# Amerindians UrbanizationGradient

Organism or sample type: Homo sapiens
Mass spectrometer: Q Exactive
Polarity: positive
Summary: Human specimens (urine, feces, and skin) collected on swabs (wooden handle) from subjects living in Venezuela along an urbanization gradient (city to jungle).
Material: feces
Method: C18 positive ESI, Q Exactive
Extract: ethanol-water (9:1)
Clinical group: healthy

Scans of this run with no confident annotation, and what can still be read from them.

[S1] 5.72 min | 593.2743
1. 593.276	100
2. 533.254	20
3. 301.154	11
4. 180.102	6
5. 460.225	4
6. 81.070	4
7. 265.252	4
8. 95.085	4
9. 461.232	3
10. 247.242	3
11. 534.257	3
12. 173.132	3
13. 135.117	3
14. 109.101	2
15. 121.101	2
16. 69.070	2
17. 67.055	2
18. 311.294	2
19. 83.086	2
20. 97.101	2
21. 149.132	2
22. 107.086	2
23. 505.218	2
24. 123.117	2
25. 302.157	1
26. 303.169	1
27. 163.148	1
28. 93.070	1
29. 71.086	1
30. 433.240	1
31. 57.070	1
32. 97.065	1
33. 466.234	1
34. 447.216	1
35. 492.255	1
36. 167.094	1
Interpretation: Losses from the precursor: C2H4O2 to 533.254, C5H8O4 to 461.232. By mass alone: 173.132 C13H17+, 163.148 C12H19+, 149.132 C11H17+, 135.117 C10H15+, 123.117 C9H15+, 109.101 C8H13+, 107.086 C8H11+, 97.101 C7H13+, 95.085 C7H11+, 93.070 C7H9+, 83.086 C6H11+, 81.070 C6H9+, 71.086 C5H11+, 69.070 C5H9+, 67.055 C5H7+, 57.070 C4H9+.

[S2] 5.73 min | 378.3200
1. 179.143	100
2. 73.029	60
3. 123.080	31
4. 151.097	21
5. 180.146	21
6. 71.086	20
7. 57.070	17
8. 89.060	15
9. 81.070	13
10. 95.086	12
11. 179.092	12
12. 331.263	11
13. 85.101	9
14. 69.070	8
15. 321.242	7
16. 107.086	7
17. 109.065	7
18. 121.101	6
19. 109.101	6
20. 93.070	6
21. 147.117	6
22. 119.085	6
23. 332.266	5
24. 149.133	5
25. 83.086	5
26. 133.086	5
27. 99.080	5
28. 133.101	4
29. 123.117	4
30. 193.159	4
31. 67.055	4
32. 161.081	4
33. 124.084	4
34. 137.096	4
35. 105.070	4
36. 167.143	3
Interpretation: Likely formula C20H40O5 ([M+NH4]+, ion C20H44NO5+). This scan alone may not settle the call. Confidence 0.90.
Annotated peaks: 193.159 = C13H21O+; 179.143 = C12H19O+; 179.092 = C7H15O5+; 161.081 = C7H13O4+; 151.097 = C6H15O4+; 149.133 = C11H17+; 147.117 = C11H15+; 133.101 = C10H13+; 123.117 = C9H15+; 123.080 = C8H11O+; 119.085 = C9H11+; 109.101 = C8H13+; 109.065 = C7H9O+; 107.086 = C8H11+; 99.080 = C6H11O+; 95.086 = C7H11+; 93.070 = C7H9+; 85.101 = C6H13+; 83.086 = C6H11+; 81.070 = C6H9+; 73.029 = C3H5O2+; 71.086 = C5H11+; 69.070 = C5H9+; 67.055 = C5H7+; 57.070 = C4H9+
Possible structures for C20H40O5 [M+NH4]+ (probability): CCCCCCCCCCCCCOCCOCCOCCOC=O (in silico), p=0.15; something else, p=0.85

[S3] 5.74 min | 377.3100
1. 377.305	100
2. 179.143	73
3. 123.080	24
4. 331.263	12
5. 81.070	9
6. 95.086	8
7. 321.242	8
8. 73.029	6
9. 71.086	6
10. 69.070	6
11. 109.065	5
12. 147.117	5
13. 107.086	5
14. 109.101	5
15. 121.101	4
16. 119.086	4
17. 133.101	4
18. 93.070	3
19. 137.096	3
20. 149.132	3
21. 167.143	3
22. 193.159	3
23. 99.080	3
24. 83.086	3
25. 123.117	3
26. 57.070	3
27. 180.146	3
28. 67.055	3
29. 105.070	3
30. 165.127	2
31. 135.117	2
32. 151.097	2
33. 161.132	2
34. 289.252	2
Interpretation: By mass alone: 147.117 C11H15+, 119.086 C9H11+, 109.101 C8H13+, 107.086 C8H11+, 95.086 C7H11+, 81.070 C6H9+, 73.029 C3H5O2+, 71.086 C5H11+, 69.070 C5H9+. Ranked ion formulas (unconfirmed): C21H45O3S+ (score 0.10, explains 89%).
